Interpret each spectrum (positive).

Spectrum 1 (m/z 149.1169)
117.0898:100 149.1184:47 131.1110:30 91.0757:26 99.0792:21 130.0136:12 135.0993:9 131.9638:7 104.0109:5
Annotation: C7H17O3+; most likely C7H16O3 as [M+H]+. No structure assigned. Estimated probability 0.87. RT 97 s.
Peaks: m/z 91.0757 C4H11O2+ loss of C3H6O | m/z 99.0792 C6H11O+ loss of CH6O2 | m/z 117.0898 C6H13O2+ loss of CH4O | m/z 149.1184 precursor

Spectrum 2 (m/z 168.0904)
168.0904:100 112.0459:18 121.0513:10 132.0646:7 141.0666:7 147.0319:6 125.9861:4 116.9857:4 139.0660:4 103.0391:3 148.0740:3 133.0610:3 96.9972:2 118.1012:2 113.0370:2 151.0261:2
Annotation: No formula scored well. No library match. RT 98 s.

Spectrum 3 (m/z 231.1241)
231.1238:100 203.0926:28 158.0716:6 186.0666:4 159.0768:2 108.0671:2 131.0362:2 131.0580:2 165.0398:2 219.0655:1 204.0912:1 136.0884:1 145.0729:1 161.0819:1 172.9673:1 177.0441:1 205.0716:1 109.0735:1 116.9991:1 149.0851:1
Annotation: C12H15N4O+; most likely C12H14N4O as [M+H]+. No structure assigned. Estimated probability 0.82. RT 104 s.
Peaks: m/z 158.0716 C9H8N3+ loss of C3H7NO | m/z 161.0819 C8H9N4+ loss of C4H6O | m/z 186.0666 C10H8N3O+ loss of C2H7N | m/z 203.0926 C10H11N4O+ loss of C2H4 | m/z 231.1238 precursor

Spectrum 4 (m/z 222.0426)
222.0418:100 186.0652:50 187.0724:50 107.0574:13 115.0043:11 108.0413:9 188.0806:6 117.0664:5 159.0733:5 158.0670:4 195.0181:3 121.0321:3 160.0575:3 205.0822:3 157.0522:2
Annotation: Ion formula probably C10H9ClN3O+. Estimated probability 0.65. RT 105 s.
Peaks: m/z 115.0043 C4H4ClN2+ | m/z 186.0652 C10H8N3O+ loss of HCl | m/z 222.0418 precursor

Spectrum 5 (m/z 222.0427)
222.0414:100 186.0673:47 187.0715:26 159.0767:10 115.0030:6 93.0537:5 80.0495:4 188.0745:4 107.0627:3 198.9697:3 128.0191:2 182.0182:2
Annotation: The ion is C10H9ClN3O+. This scan alone may not settle the call. RT 106 s.

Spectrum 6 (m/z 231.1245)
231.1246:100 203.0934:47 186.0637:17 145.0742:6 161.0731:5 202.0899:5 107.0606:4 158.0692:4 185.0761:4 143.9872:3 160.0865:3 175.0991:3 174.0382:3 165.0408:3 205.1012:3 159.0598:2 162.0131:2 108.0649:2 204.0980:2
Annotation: Ion formula probably C12H15N4O+. Estimated probability 0.61. RT 107 s.
Peaks: m/z 107.0606 C6H7N2+ | m/z 160.0865 C9H10N3+ loss of C3H5NO | m/z 203.0934 C10H11N4O+ loss of C2H4 | m/z 231.1246 precursor

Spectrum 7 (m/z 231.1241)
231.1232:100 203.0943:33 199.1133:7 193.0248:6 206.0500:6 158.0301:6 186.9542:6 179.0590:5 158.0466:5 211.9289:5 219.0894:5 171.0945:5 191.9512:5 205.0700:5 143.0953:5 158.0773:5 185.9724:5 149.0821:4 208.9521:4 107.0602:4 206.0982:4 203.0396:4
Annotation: Ion formula probably C12H15N4O+. This scan alone may not settle the call. RT 108 s.

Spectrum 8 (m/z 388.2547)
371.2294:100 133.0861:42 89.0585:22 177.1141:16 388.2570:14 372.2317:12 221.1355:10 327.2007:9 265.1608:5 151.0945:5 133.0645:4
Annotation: Likely Octaethylene glycol, OCCOCCOCCOCCOCCOCCOCCOCCO (C16H34O9, [M+NH4]+). Estimated probability 0.89. RT 109 s.
Peaks: m/z 89.0585 C4H9O2+ (*CCOCCO) | m/z 133.0645 C9H9O+ | m/z 133.0861 C6H13O3+ (*CCOCCOCCO) | m/z 327.2007 C14H31O8+ (*OCCOCCOCCOCCOCCOCCOCCO) | m/z 371.2294 C16H35O9+ loss of NH3 | m/z 388.2570 precursor
Structure candidates for C16H34O9 [M+NH4]+, most likely first: Octaethylene glycol, OCCOCCOCCOCCOCCOCCOCCOCCO (89%) | something else (11%)

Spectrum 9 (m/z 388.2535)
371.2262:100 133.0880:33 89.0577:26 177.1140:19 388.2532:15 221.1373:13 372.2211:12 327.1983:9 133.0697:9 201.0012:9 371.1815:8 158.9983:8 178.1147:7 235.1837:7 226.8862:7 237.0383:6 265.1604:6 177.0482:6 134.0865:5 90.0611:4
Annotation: Ion formula probably C16H38NO9+. This ion alone may not settle the call. Estimated probability 0.60. RT 111 s.
Peaks: m/z 327.1983 C14H31O8+ loss of C2H7NO | m/z 371.2262 C16H35O9+ loss of NH3 | m/z 372.2211 C15H34NO9+ loss of CH4 | m/z 388.2532 precursor

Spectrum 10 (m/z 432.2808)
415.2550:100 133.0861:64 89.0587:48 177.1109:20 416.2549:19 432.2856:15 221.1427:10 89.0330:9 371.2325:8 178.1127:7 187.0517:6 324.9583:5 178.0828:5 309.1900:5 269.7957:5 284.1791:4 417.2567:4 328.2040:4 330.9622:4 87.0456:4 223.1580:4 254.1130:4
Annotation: Ion formula probably C18H42NO10+. This ion alone may not settle the call. Estimated probability 0.89. RT 118 s.
Peaks: m/z 89.0587 C4H9O2+ | m/z 133.0861 C6H13O3+ | m/z 177.1109 C8H17O4+ | m/z 415.2550 C18H39O10+ loss of NH3

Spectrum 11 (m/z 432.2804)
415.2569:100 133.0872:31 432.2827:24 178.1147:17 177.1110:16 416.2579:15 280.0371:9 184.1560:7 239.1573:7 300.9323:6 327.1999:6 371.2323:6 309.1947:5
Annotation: Ion formula probably C18H42NO10+. This ion alone may not settle the call. RT 120 s.

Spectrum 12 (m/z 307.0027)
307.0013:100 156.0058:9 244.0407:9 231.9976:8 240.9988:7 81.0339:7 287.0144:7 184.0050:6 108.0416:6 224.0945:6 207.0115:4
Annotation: [M+Na]+ of C10H9ClN4O2S; probably Sulfachloropyridazine, Nc1ccc(S(=O)(=O)Nc2ccc(Cl)nn2)cc1 or a near isomer. This ion alone may not settle the call. Estimated probability 0.82. RT 136 s.
Peaks: m/z 81.0339 C5H5O+ | m/z 108.0416 C4H7NNaO+ | m/z 307.0013 precursor

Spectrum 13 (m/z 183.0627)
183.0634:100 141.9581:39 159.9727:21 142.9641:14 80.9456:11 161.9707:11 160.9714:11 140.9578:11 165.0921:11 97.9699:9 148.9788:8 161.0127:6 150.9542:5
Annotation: Ion formula probably C7H12NaO4+. This ion alone may not settle the call. Much of the strong signal is not assigned to this ion. RT 138 s.

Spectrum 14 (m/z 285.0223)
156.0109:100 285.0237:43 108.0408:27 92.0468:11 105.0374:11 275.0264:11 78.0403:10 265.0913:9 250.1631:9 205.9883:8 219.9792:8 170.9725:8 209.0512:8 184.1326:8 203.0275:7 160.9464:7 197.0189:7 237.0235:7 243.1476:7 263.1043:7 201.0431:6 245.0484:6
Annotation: Tentatively Sulfachloropyridazine, Nc1ccc(S(=O)(=O)Nc2ccc(Cl)nn2)cc1 (C10H9ClN4O2S, [M+H]+). Estimated probability 0.58. RT 142 s.
Peaks: m/z 156.0109 C6H6NO2S+ | m/z 160.9464 C5H2ClO2S+ | m/z 203.0275 C10H7N2OS+ loss of H3ClN2O
Structure candidates for C10H9ClN4O2S [M+H]+, most likely first: Sulfachloropyridazine, Nc1ccc(S(=O)(=O)Nc2ccc(Cl)nn2)cc1 (58%) | Sulfaclozine, Nc1ccc(S(=O)(=O)Nc2cncc(Cl)n2)cc1 (16%) | something else (26%)

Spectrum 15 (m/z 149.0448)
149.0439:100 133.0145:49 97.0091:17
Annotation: Ion formula probably C5H9O5+. This scan alone may not settle the call. RT 147 s.

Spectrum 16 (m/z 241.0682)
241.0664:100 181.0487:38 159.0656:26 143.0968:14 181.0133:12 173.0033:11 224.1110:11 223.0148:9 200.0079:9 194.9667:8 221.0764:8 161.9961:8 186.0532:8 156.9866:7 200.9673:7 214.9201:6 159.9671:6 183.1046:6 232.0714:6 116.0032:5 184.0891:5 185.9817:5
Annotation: Tentatively triacetin, CC(=O)OCC(COC(C)=O)OC(C)=O (C9H14O6, [M+Na]+). RT 149 s.

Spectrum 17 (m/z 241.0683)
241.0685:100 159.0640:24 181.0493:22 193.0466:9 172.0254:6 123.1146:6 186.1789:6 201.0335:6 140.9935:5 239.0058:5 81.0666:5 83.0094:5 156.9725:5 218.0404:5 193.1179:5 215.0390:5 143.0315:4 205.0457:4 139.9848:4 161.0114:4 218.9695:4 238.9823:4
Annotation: Tentatively triacetin, CC(=O)OCC(COC(C)=O)OC(C)=O (C9H14O6, [M+Na]+). Estimated probability 0.58. RT 150 s.
Peaks: m/z 83.0094 C2H4NaO2+ | m/z 143.0315 C4H8NaO4+ loss of C5H6O2 | m/z 159.0640 C7H11O4+ loss of C2H3NaO2 | m/z 181.0493 C9H9O4+ loss of H5NaO2 | m/z 193.0466 C8H10NaO4+ loss of CH4O2 | m/z 241.0685 precursor
Structure candidates for C9H14O6 [M+Na]+, most likely first: triacetin, CC(=O)OCC(COC(C)=O)OC(C)=O (58%) | 3,3-diacetyloxypropyl acetate, CC(=O)OCCC(OC(C)=O)OC(C)=O (6%) | dimethyl 3-acetyloxypentanedioate, COC(=O)CC(CC(=O)OC)OC(C)=O (5%) | something else (31%)

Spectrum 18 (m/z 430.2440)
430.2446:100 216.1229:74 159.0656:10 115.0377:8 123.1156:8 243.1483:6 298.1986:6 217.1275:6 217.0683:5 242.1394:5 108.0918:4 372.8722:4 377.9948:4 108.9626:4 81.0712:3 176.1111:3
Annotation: Likely COC(=O)CCC(=O)OCCN1C(C)(C)CC(OC(=O)CCC(=O)OC)CC1(C)C (C21H35NO8, [M+H]+). Estimated probability 0.75. RT 153 s.
Peaks: m/z 115.0377 C5H7O3+ (*C(=O)CCC(=O)OC) | m/z 123.1156 C9H15+ | m/z 159.0656 C7H11O4+ (*CCOC(=O)CCC(=O)OC) | m/z 216.1229 C10H18NO4+ | m/z 217.0683 C9H13O6+ | m/z 242.1394 C12H20NO4+ | m/z 298.1986 C16H28NO4+ | m/z 430.2446 precursor
Structure candidates for C21H35NO8 [M+H]+, most likely first: COC(=O)CCC(=O)OCCN1C(C)(C)CC(OC(=O)CCC(=O)OC)CC1(C)C (75%) | something else (25%)

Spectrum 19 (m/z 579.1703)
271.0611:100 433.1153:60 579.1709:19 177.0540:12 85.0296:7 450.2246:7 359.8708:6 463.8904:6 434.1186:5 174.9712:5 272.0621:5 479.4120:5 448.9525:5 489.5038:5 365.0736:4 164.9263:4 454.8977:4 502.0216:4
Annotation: C27H31O14+; most likely C27H30O14 as [M+H]+. No structure assigned. Likely class: Flavonoids. This scan alone may not settle the call. Estimated probability 0.74. RT 160 s.
Peaks: m/z 174.9712 CH3O10+ | m/z 177.0540 C10H9O3+ | m/z 271.0611 C15H11O5+ | m/z 433.1153 C21H21O10+ | m/z 579.1709 precursor
Structure candidates, most likely first: Rhoifolin, CC1OC(OC2C(Oc3cc(O)c4c(=O)cc(-c5ccc(O)cc5)oc4c3)OC(CO)C(O)C2O)C(O)C(O)C1O as [M+H]+ (9%) | pelargonidin-3-O-rutinoside, CC1OC(OCC2OC(Oc3cc4c(O)cc(O)cc4[o+]c3-c3ccc(O)cc3)C(O)C(O)C2O)C(O)C(O)C1O as [M]+ (4%) | Isorhoifolin, CC1OC(OCC2OC(Oc3cc(O)c4c(=O)cc(-c5ccc(O)cc5)oc4c3)C(O)C(O)C2O)C(O)C(O)C1O as [M+H]+ (4%) | something else (83%)

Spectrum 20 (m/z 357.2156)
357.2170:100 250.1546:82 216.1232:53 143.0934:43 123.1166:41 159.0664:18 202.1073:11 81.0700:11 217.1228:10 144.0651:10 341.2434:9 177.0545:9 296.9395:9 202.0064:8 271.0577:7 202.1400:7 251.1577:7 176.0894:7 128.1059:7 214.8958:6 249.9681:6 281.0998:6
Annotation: No formula scored well. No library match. RT 161 s.

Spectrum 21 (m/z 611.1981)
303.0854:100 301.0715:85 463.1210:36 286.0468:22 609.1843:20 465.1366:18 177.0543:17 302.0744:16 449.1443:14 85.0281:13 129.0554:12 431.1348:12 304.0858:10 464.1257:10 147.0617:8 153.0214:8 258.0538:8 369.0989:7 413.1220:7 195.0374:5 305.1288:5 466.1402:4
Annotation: [M+H]+ of C28H34O15; probably Hesperidin, COc1ccc(C2CC(=O)c3c(O)cc(OC4OC(COC5OC(C)C(O)C(O)C5O)C(O)C(O)C4O)cc3O2)cc1O or a near isomer. Estimated probability 0.81. RT 168 s.
Peaks: m/z 85.0281 C4H5O2+ | m/z 129.0554 C6H9O3+ | m/z 177.0543 C10H9O3+ | m/z 301.0715 C16H13O6+ | m/z 303.0854 C16H15O6+ | m/z 413.1220 C22H21O8+ | m/z 431.1348 C22H23O9+ | m/z 449.1443 C22H25O10+ | m/z 463.1210 C22H23O11+ | m/z 465.1366 C22H25O11+
Structure candidates for C28H34O15 [M+H]+, most likely first: Hesperidin, COc1ccc(C2CC(=O)c3c(O)cc(OC4OC(COC5OC(C)C(O)C(O)C5O)C(O)C(O)C4O)cc3O2)cc1O (34%) | Neohesperidin, COc1ccc(C2CC(=O)c3c(O)cc(OC4OC(CO)C(O)C(O)C4OC4OC(C)C(O)C(O)C4O)cc3O2)cc1O (4%) | Clematin, COc1cc(C2CC(=O)c3c(O)cc(OC4OC(COC5OC(C)C(O)C(O)C5O)C(O)C(O)C4O)cc3O2)ccc1O (4%) | COc1ccc(C=CC(=O)c2c(O)cc(OC3OC(CO)C(O)C(O)C3OC3OC(C)C(O)C(O)C3O)cc2O)cc1O (4%) | something else (54%)

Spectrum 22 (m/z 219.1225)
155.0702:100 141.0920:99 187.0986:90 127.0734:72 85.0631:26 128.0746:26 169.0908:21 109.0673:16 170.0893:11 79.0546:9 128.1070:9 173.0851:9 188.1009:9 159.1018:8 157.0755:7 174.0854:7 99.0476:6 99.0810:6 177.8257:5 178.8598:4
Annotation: The ion is C10H19O5+. This scan alone may not settle the call. Much of the strong signal is not assigned to this ion. RT 170 s.

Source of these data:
MS platform: maXis 4G
Run type: blank
Project: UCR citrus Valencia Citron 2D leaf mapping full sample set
